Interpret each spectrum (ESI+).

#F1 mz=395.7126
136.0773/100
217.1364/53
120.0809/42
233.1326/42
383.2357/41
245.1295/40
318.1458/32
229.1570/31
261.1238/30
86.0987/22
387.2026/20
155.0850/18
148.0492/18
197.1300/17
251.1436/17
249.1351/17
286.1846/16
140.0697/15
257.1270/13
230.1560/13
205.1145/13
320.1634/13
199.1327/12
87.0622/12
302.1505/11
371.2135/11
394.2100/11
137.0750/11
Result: By mass alone: 155.0850 C12H11+. Formula: undetermined. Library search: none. Observed at 2.8 min.

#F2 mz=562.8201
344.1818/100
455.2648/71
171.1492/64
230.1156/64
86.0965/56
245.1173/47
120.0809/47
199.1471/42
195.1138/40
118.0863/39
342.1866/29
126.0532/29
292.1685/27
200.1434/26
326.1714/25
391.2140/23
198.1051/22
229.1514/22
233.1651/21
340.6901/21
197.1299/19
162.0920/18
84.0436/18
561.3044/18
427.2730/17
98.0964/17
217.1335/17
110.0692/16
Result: By mass alone: 118.0863 C5H12NO2+, 98.0964 C6H12N+, 86.0965 C5H12N+. Formula: undetermined. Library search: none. Observed at 2.8 min.

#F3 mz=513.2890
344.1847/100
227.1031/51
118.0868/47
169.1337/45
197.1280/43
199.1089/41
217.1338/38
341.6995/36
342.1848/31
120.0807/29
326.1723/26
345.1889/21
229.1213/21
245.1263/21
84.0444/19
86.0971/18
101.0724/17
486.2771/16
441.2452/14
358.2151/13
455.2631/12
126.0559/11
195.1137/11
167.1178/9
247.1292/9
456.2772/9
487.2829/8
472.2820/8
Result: Losses from the precursor: HCN to 486.2771. By mass alone: 126.0559 C6H8NO2+, 118.0868 C5H12NO2+, 86.0971 C5H12N+, 84.0444 C4H6NO+. Formula: undetermined. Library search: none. Observed at 2.8 min.

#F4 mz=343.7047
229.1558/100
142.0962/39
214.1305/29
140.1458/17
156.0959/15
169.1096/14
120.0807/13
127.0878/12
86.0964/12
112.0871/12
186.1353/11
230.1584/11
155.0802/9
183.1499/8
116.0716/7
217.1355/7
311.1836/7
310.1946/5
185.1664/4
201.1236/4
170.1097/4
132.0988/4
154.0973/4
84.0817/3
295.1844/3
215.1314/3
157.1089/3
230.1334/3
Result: By mass alone: 116.0716 C5H10NO2+, 86.0964 C5H12N+. Formula: undetermined. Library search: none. Observed at 2.6 min.

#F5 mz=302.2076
143.1177/100 (C7H15N2O+)
86.0966/32 (C5H12N+)
171.1138/17 (C8H15N2O2+)
116.0709/14 (C5H10NO2+)
144.1211/13
214.0861/12
129.0100/11
284.1408/9
284.7752/9
285.1237/9
185.0737/8
120.0872/8
172.0619/8
206.0964/8
241.1452/8
252.1698/8 (C13H22N3O2+ (CH6O2 lost))
213.0823/7
155.1058/7 (C9H15O2+)
162.0672/7
82.0681/7
158.1205/7
155.0848/7 (C12H11+)
217.0942/6
245.1771/6
143.0822/6 (C6H11N2O2+)
228.1655/6
263.1360/6
130.1126/6
Result: Ion C14H28N3O4+, likely [M+H]+ of C14H27N3O4; structure open. (p = 0.83). Observed at 2.5 min.
Possible structures for C14H27N3O4 [M+H]+ (probability): Gly-Leu-Ile, CCC(C)C(NC(=O)C(CC(C)C)NC(=O)CN)C(=O)O, p=0.14; Gly-Ile-Ile, CCC(C)C(NC(=O)C(NC(=O)CN)C(C)CC)C(=O)O, p=0.14; Val-Ala-Ile, CCC(C)C(NC(=O)C(C)NC(=O)C(N)C(C)C)C(=O)O, p=0.11; Gly-Ile-Leu, CCC(C)C(NC(=O)CN)C(=O)NC(CC(C)C)C(=O)O, p=0.07; Gly-Leu-Leu, CC(C)CC(NC(=O)C(CC(C)C)NC(=O)CN)C(=O)O, p=0.05; none of these, p=0.49

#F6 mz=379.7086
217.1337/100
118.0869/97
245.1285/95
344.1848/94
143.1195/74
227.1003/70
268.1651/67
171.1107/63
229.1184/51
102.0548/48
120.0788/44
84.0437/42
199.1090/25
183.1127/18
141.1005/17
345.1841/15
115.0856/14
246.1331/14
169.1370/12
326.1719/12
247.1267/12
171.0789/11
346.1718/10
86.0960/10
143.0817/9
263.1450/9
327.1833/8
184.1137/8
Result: By mass alone: 118.0869 C5H12NO2+, 115.0856 C5H11N2O+, 102.0548 C4H8NO2+, 86.0960 C5H12N+. Formula: undetermined. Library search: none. Observed at 2.7 min.

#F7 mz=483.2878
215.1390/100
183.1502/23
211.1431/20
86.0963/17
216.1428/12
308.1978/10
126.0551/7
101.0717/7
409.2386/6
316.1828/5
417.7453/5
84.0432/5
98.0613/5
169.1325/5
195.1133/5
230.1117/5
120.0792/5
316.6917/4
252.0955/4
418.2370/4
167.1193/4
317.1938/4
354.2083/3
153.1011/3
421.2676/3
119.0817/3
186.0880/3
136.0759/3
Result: By mass alone: 101.0717 C4H9N2O+, 86.0963 C5H12N+. Formula candidates: C25H43N2O5S+ (score 0.18, explains 83%). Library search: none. Observed at 2.6 min.

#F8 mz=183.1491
156.1390/100 (C9H18NO+ (HCN lost))
183.1484/33 (precursor)
85.0648/18 (C5H9O+ (C5H10N2 lost))
159.9676/5
157.1418/5
116.9337/4
170.0685/4
159.0618/4
141.9606/4
161.0995/3
170.0441/3
136.1192/3
158.9736/3
142.9585/2
179.1022/2
131.9720/2
164.0695/2
167.1390/2
Result: Ion C10H19N2O+, likely [M+H]+ of C10H18N2O; structure open. This scan alone may not settle the call. (p = 0.91). Observed at 2.8 min.

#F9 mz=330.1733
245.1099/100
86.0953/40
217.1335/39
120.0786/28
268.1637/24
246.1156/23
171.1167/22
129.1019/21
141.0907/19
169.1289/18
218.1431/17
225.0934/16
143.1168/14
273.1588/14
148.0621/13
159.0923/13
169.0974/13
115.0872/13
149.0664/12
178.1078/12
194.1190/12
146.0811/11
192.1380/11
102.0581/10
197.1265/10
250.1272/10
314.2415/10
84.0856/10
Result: By mass alone: 171.1167 C13H15+, 146.0811 C6H12NO3+, 115.0872 C5H11N2O+, 86.0953 C5H12N+. Formula: undetermined. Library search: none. Observed at 2.5 min.

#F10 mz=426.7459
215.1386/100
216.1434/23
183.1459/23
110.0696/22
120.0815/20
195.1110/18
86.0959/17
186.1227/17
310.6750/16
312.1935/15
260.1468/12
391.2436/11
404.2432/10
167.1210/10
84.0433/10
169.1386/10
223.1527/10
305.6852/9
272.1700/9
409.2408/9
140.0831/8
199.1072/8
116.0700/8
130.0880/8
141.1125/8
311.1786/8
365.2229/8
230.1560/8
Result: By mass alone: 116.0700 C5H10NO2+, 86.0959 C5H12N+. Formula: undetermined. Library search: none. Observed at 2.5 min.

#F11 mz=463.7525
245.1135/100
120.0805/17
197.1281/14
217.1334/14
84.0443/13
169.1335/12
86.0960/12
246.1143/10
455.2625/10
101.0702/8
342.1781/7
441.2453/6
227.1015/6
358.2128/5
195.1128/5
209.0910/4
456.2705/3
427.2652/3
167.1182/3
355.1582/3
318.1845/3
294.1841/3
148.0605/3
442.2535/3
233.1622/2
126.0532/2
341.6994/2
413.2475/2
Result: By mass alone: 101.0702 C4H9N2O+, 86.0960 C5H12N+, 84.0443 C4H6NO+. Formula: undetermined. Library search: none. Observed at 2.6 min.

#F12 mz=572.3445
474.7430/100
197.1293/89 (C10H17N2O2+)
572.3464/82 (precursor)
475.2462/65 (C28H33N3O4+•)
473.2768/54 (C25H37N4O5+ (C5H9NO lost))
86.0970/44 (C5H12N+)
120.0801/36
169.1342/35 (C9H17N2O+)
245.1309/25 (C19H17+)
229.1519/25
279.1693/24 (C15H23N2O3+)
294.1794/22 (C15H24N3O3+)
425.2129/22
376.2234/21 (C20H30N3O4+)
147.0764/20 (C5H11N2O3+)
126.0567/20
98.0606/19 (C5H8NO+)
171.1489/17 (C9H19N2O+)
116.0698/17 (C5H10NO2+)
211.1444/16 (C11H19N2O2+)
127.0870/15 (C6H11N2O+)
441.2495/15 (C24H33N4O4+)
215.1413/14
167.0521/14
344.1791/13 (C15H26N3O6+)
183.1112/13
102.0520/13
217.1326/12 (C13H17N2O+)
Result: The ion is C30H46N5O6+. (p = 0.99). Observed at 2.8 min.

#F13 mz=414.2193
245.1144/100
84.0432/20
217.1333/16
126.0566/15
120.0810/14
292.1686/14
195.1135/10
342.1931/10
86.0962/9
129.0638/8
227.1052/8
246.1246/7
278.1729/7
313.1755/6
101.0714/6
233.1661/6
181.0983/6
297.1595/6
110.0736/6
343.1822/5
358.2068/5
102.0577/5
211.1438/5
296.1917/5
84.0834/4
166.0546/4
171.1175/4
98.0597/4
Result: By mass alone: 101.0714 C4H9N2O+, 86.0962 C5H12N+. Formula: undetermined. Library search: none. Observed at 2.6 min.

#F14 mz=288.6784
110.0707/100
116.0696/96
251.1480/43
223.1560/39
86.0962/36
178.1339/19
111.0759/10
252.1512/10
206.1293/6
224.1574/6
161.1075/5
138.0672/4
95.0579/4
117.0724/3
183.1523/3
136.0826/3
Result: By mass alone: 86.0962 C5H12N+. Formula: undetermined. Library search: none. Observed at 2.5 min.

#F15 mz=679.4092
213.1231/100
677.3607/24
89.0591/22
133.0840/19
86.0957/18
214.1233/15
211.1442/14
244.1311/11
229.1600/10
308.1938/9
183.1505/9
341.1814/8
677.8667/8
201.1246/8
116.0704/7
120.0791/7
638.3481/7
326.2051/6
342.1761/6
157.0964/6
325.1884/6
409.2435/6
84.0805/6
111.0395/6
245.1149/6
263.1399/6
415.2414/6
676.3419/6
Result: By mass alone: 116.0704 C5H10NO2+, 89.0591 C4H9O2+, 86.0957 C5H12N+, 84.0805 C5H10N+. Formula: undetermined. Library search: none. Observed at 2.8 min.

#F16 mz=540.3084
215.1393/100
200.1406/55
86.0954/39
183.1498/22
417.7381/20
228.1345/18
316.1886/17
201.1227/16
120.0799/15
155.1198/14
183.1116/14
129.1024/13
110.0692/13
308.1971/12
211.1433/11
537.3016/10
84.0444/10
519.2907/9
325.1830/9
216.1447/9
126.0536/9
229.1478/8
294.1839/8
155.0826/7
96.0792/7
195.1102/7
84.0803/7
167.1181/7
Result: By mass alone: 86.0954 C5H12N+, 84.0803 C5H10N+, 84.0444 C4H6NO+. Formula: undetermined. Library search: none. Observed at 2.6 min.

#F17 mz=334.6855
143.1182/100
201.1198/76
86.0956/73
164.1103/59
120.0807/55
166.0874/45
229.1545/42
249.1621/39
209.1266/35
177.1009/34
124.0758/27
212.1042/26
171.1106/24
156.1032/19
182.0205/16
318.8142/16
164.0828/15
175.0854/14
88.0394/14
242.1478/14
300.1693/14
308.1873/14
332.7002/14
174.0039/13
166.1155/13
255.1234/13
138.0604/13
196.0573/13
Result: By mass alone: 88.0394 C3H6NO2+, 86.0956 C5H12N+. Formula: undetermined. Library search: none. Observed at 2.6 min.

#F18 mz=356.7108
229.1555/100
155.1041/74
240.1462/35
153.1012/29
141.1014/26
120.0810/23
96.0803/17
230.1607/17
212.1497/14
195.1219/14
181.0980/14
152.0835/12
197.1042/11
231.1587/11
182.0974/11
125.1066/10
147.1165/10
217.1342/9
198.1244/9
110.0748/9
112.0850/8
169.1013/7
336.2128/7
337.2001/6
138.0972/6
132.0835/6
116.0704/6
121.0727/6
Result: By mass alone: 147.1165 C11H15+, 116.0704 C5H10NO2+, 96.0803 C6H10N+. Formula: undetermined. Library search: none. Observed at 2.6 min.

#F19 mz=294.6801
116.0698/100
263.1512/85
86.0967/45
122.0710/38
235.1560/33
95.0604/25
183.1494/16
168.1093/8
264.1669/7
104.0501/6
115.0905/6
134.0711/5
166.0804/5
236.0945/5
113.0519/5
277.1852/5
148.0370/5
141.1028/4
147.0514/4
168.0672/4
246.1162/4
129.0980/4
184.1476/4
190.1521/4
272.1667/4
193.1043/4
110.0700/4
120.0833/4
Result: By mass alone: 86.0967 C5H12N+. Formula: undetermined. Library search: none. Observed at 2.5 min.

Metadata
Study organism: Homo sapiens
MS platform: maXis
Setting: anaerobic
Strain: Lactobacillus gasseri EX336960VC15
Medium: reinforced clostridial medium
Material: culture supernatant
Extract: SPE, 100% methanol elution
Method: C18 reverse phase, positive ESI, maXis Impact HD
Title: HMP cultures full set
Keywords: bacteria, cultures, gut
Repository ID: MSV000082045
